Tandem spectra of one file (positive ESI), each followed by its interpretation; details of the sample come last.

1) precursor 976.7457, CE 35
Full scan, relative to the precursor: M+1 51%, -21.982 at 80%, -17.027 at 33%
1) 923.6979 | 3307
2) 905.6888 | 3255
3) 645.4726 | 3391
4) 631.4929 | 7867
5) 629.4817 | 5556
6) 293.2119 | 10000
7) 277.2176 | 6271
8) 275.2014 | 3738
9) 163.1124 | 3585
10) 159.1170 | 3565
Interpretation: Fragments with one fitting formula: 163.1124 C11H15O+, 159.1170 C12H15+. Retention time: 5.2 min.

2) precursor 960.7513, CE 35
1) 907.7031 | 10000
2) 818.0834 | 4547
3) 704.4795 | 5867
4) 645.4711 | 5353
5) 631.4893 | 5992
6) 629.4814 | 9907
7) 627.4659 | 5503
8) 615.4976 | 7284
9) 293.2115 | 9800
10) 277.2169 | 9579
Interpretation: No annotation. Retention time: 5.2 min.

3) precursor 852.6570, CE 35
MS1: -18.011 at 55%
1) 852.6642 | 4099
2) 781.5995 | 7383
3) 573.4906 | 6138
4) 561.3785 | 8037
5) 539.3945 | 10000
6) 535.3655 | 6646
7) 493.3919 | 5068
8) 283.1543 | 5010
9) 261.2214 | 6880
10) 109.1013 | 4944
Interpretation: Likely siloxane background ion. A better scan would help confirm this. Retention time: 5.1 min.

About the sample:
Organism: Homo sapiens
MS platform: Obitrap ID-X Tribrid
Time: 2-10 days (fresh, pre-placement)
Decomposition stage: Fresh
Material: tibial bone
Method: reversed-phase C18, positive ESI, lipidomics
Clinical group: deceased body donor
Title: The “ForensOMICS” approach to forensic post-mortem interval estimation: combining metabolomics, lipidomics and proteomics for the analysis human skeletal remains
